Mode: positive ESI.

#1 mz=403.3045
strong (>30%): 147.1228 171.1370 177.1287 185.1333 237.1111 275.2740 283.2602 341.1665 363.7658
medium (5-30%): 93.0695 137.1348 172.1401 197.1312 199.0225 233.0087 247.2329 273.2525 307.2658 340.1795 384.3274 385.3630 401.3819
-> Composition C22H43O6+; not identified further. A better scan would help confirm this. Some main peaks are unassigned, so the spectrum may be mixed. It comes off at 7.7 min.

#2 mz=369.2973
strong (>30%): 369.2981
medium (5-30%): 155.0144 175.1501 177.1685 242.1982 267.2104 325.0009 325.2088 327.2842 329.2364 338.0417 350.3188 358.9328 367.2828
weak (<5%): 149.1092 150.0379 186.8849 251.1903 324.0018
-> Best ion formula, uncertain: C20H42NaO4+. Another ion of the same compound would help confirm this. It comes off at 7.7 min.

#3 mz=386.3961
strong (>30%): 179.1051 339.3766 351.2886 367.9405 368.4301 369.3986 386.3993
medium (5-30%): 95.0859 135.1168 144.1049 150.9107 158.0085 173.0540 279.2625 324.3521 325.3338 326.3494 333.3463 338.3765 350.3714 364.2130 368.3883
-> Best ion formula, uncertain: C24H52NO2+. A better scan would help confirm this. It comes off at 7.8 min.

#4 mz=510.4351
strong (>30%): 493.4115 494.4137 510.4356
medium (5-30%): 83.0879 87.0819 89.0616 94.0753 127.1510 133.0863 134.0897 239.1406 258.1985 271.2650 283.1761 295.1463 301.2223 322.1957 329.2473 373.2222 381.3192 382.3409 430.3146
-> Tentatively CCCCCCCCCCCCCCCOCCOCCOCCOCCOCCOCCO or a related isomer (C27H56O7, [M+NH4]+). Likely class: Organooxygen compounds. A better scan would help confirm this. It comes off at 7.9 min.
Ranked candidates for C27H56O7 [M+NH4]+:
  0.58 CCCCCCCCCCCCCCCOCCOCCOCCOCCOCCOCCO
  0.42 not listed
Peaks:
  510.4356 C27H60NO7+ precursor
  493.4115 C27H57O7+
  283.1761 C12H27O7+
  271.2650 C17H35O2+

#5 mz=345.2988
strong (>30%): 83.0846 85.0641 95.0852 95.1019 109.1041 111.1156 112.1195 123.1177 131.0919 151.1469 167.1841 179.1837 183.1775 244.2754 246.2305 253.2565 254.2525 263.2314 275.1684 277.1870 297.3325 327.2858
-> Best ion formula, uncertain: C20H41O4+. Some main peaks are unassigned, so the spectrum may be mixed. It comes off at 7.7 min.

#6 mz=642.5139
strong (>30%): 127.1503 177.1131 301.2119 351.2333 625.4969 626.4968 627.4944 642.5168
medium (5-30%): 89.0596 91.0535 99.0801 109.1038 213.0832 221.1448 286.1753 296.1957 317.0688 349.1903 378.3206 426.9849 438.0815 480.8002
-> Best ion formula, uncertain: C33H72NO10+. A better scan would help confirm this. It comes off at 7.9 min.

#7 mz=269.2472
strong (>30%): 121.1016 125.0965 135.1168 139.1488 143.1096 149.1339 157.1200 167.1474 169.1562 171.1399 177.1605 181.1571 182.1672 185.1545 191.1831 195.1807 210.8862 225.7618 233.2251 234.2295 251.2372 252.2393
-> Precursor loses H2O to 251.2372, 2 H2O to 233.2251. Tentative formulas, best first: C17H33O2+ 0.86. Assuming C17H33O2+: peaks explained: 251.2372 C17H31O+, 233.2251 C17H29+, 185.1545 C11H21O2+, 181.1571 C12H21O+, 139.1488 C10H19+, 135.1168 C10H15+, 125.0965 C8H13O+, 121.1016 C9H13+. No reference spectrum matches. It comes off at 7.8 min.

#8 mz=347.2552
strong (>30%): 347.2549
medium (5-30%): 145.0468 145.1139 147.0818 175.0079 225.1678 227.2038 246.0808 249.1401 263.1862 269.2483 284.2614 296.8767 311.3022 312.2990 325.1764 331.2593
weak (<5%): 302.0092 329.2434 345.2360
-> Best ion formula, uncertain: C20H36NaO3+. Another ion of the same compound would help confirm this. It comes off at 7.9 min.

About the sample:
Source: Homo sapiens
MS platform: maXis
This injection: method: C18 positive ESI, maXis Q-TOF; treatment: personal products resumed; material: skin swab, Face; time: week 8.5; clinical group: healthy
Study: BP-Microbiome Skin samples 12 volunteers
